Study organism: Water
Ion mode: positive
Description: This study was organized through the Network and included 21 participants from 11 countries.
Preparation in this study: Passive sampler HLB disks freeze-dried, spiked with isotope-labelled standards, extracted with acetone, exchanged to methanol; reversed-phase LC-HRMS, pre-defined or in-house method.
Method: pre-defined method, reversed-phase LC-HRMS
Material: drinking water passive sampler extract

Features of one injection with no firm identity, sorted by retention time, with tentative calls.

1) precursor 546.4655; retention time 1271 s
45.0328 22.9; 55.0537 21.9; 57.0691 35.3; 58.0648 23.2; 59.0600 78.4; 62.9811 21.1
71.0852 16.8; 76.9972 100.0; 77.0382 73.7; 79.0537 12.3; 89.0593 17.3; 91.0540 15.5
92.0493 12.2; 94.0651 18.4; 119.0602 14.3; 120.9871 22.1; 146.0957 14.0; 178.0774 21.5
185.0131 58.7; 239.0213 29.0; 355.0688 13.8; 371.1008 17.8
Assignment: By mass alone: 119.0602 C7H7N2+, 94.0651 C6H8N+, 92.0493 C6H6N+, 91.0540 C7H7+, 77.0382 C6H5+, 71.0852 C5H11+, 59.0600 C2H7N2+, 58.0648 C3H8N+. Possible markers: 91.0540 (benzyl or tropylium).

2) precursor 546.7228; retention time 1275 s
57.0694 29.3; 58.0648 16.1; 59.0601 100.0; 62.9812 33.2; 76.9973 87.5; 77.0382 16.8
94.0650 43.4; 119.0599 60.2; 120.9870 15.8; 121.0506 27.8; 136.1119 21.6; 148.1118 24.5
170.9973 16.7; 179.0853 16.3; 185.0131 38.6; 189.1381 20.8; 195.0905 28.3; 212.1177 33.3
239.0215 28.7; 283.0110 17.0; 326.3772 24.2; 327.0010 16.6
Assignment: By mass alone: 148.1118 C10H14N+, 136.1119 C9H14N+, 94.0650 C6H8N+, 77.0382 C6H5+, 59.0601 C2H7N2+, 58.0648 C3H8N+.

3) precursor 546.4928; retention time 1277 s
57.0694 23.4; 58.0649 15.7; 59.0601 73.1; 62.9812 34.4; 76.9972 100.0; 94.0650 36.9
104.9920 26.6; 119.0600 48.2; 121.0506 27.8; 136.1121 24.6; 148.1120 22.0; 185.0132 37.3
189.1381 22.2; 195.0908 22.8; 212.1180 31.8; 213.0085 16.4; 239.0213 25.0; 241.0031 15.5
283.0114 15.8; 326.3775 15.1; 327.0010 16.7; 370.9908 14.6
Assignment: By mass alone: 148.1120 C10H14N+, 136.1121 C9H14N+, 119.0600 C7H7N2+, 94.0650 C6H8N+, 59.0601 C2H7N2+, 58.0649 C3H8N+.

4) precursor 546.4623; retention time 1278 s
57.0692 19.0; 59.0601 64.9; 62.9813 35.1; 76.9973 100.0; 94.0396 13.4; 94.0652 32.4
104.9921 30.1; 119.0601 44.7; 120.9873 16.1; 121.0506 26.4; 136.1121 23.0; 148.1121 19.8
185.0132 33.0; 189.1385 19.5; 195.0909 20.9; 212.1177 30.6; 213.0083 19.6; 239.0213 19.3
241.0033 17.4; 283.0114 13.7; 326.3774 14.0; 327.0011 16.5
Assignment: By mass alone: 148.1121 C10H14N+, 136.1121 C9H14N+, 119.0601 C7H7N2+, 94.0652 C6H8N+, 94.0396 C4H4N3+, 59.0601 C2H7N2+.

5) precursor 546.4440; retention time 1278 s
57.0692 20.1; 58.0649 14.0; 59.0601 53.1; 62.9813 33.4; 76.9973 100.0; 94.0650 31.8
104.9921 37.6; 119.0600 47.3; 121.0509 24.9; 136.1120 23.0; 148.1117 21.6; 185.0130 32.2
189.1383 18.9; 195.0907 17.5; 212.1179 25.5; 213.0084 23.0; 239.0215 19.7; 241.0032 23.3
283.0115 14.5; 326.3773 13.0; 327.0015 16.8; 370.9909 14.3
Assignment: By mass alone: 136.1120 C9H14N+, 119.0600 C7H7N2+, 94.0650 C6H8N+, 59.0601 C2H7N2+, 58.0649 C3H8N+.

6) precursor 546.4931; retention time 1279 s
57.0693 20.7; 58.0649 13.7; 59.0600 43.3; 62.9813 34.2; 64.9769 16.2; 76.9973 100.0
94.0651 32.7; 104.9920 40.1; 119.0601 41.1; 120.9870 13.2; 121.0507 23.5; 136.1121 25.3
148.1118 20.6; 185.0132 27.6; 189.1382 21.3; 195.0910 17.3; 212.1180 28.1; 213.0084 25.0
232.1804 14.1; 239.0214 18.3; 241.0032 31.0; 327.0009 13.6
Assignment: By mass alone: 148.1118 C10H14N+, 136.1121 C9H14N+, 119.0601 C7H7N2+, 94.0651 C6H8N+, 59.0600 C2H7N2+, 58.0649 C3H8N+.

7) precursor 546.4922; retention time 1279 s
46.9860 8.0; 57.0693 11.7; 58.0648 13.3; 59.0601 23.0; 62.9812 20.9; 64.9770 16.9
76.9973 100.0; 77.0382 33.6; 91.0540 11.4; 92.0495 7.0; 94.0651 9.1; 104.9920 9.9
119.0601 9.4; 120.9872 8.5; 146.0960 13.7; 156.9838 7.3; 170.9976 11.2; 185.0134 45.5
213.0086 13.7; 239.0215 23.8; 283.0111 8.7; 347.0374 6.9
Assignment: By mass alone: 119.0601 C7H7N2+, 94.0651 C6H8N+, 92.0495 C6H6N+, 91.0540 C7H7+, 77.0382 C6H5+, 59.0601 C2H7N2+, 58.0648 C3H8N+.

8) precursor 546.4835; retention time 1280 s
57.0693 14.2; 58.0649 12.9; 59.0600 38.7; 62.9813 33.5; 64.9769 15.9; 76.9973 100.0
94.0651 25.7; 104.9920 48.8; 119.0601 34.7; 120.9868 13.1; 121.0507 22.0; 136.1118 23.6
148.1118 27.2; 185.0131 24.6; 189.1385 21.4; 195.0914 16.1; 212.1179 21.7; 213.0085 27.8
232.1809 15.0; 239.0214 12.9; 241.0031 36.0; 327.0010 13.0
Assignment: By mass alone: 148.1118 C10H14N+, 136.1118 C9H14N+, 119.0601 C7H7N2+, 94.0651 C6H8N+, 59.0600 C2H7N2+, 58.0649 C3H8N+.

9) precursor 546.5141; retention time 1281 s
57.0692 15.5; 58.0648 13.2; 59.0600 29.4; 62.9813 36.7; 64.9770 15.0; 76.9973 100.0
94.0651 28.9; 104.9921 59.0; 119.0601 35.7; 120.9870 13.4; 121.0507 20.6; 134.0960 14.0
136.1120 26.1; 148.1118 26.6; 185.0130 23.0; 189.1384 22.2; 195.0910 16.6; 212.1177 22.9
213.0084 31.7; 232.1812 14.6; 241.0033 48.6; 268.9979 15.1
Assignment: By mass alone: 148.1118 C10H14N+, 136.1120 C9H14N+, 119.0601 C7H7N2+, 94.0651 C6H8N+, 59.0600 C2H7N2+, 58.0648 C3H8N+.

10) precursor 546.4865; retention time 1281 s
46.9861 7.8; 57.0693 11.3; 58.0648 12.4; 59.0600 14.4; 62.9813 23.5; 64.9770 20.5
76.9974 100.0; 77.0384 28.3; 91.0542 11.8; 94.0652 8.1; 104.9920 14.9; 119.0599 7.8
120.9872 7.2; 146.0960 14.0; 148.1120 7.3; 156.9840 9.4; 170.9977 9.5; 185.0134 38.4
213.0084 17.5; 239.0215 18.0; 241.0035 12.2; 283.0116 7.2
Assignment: By mass alone: 148.1120 C10H14N+, 94.0652 C6H8N+, 91.0542 C7H7+, 77.0384 C6H5+, 59.0600 C2H7N2+, 58.0648 C3H8N+.

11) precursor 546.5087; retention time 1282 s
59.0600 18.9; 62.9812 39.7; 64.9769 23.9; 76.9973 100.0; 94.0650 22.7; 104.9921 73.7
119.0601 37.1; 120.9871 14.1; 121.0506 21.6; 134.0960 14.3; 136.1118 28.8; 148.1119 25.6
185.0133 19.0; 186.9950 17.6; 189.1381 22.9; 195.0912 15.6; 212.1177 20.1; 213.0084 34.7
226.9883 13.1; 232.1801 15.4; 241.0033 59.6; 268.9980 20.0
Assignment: By mass alone: 148.1119 C10H14N+, 136.1118 C9H14N+, 119.0601 C7H7N2+, 94.0650 C6H8N+, 59.0600 C2H7N2+.

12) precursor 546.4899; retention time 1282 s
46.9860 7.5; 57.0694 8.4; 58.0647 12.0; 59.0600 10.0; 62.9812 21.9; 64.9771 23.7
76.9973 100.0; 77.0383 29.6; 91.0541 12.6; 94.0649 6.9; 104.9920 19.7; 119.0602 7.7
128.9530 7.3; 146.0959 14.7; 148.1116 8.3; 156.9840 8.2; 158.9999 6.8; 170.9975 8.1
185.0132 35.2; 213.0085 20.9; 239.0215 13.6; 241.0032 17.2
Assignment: By mass alone: 119.0602 C7H7N2+, 94.0649 C6H8N+, 91.0541 C7H7+, 77.0383 C6H5+, 59.0600 C2H7N2+, 58.0647 C3H8N+.

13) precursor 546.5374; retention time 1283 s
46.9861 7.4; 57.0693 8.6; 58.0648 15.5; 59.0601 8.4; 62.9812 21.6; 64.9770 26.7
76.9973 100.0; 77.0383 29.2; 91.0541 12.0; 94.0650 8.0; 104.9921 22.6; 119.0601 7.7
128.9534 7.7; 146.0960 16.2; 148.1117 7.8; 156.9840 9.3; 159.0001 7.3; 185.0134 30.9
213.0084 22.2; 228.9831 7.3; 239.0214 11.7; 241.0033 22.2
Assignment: By mass alone: 148.1117 C10H14N+, 119.0601 C7H7N2+, 94.0650 C6H8N+, 91.0541 C7H7+, 77.0383 C6H5+, 59.0601 C2H7N2+, 58.0648 C3H8N+.

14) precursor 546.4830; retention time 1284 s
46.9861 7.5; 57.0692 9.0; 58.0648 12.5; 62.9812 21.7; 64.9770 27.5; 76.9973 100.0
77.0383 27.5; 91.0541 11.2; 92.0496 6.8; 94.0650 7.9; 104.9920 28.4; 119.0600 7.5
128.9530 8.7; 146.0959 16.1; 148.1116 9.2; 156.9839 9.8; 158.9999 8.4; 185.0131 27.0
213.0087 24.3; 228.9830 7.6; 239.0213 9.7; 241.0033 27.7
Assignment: By mass alone: 119.0600 C7H7N2+, 94.0650 C6H8N+, 92.0496 C6H6N+, 91.0541 C7H7+, 77.0383 C6H5+, 58.0648 C3H8N+.

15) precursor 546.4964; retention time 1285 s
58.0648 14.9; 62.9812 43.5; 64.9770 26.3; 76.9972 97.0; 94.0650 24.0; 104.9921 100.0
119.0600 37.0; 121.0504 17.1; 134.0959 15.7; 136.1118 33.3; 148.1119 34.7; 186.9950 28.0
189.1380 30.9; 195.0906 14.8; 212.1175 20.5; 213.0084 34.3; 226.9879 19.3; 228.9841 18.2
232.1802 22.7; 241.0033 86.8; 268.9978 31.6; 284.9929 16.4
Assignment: By mass alone: 148.1119 C10H14N+, 136.1118 C9H14N+, 94.0650 C6H8N+, 58.0648 C3H8N+.

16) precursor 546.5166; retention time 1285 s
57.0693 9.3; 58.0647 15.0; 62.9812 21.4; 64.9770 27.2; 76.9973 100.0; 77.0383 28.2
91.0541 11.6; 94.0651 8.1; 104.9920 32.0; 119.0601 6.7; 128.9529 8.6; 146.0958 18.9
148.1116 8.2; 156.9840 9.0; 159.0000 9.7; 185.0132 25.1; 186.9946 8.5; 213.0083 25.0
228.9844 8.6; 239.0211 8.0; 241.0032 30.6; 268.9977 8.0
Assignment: By mass alone: 119.0601 C7H7N2+, 94.0651 C6H8N+, 91.0541 C7H7+, 77.0383 C6H5+, 58.0647 C3H8N+.

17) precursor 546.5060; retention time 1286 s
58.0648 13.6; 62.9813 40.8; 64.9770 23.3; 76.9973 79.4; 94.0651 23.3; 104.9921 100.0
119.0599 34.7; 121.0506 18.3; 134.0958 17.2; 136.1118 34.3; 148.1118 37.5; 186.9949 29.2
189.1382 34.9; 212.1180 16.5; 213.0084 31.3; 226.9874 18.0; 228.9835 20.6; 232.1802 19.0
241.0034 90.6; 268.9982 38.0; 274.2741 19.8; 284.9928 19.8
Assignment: By mass alone: 148.1118 C10H14N+, 136.1118 C9H14N+, 94.0651 C6H8N+, 58.0648 C3H8N+.

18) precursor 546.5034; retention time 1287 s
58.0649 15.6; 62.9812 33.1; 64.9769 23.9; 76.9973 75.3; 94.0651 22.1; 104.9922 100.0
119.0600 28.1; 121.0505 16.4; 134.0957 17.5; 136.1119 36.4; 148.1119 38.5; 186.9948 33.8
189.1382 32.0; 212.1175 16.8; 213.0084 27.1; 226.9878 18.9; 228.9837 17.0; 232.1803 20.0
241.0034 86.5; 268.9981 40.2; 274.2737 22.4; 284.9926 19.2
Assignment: By mass alone: 148.1119 C10H14N+, 136.1119 C9H14N+, 94.0651 C6H8N+, 58.0649 C3H8N+.

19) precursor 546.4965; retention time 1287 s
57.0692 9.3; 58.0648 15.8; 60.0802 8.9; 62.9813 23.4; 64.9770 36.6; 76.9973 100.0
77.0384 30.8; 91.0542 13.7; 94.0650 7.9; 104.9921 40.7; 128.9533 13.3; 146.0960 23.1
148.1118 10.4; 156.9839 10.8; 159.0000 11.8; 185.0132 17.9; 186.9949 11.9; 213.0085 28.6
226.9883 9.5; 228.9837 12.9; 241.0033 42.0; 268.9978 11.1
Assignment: By mass alone: 148.1118 C10H14N+, 94.0650 C6H8N+, 91.0542 C7H7+, 77.0384 C6H5+, 58.0648 C3H8N+.

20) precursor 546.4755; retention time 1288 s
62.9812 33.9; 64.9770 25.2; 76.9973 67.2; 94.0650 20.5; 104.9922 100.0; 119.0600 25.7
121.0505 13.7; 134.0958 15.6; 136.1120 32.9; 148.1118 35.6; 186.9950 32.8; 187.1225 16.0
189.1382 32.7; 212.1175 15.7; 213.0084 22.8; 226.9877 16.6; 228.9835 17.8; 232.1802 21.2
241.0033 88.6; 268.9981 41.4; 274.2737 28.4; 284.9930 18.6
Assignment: By mass alone: 148.1118 C10H14N+, 136.1120 C9H14N+, 119.0600 C7H7N2+, 94.0650 C6H8N+.

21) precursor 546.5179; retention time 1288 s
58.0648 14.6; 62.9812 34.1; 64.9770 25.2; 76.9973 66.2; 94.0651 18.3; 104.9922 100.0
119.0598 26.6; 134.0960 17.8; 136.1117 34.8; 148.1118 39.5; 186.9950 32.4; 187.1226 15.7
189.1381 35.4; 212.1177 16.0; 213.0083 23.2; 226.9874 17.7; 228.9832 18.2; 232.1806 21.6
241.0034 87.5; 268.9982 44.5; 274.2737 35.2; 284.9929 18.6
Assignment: By mass alone: 148.1118 C10H14N+, 136.1117 C9H14N+, 94.0651 C6H8N+, 58.0648 C3H8N+.

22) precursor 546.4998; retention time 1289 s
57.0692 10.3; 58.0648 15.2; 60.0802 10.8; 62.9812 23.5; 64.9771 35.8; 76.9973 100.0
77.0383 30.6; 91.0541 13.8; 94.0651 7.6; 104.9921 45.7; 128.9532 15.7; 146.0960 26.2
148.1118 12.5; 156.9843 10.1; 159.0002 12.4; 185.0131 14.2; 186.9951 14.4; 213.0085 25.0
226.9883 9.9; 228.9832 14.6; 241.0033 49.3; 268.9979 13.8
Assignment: By mass alone: 148.1118 C10H14N+, 94.0651 C6H8N+, 91.0541 C7H7+, 77.0383 C6H5+, 58.0648 C3H8N+.
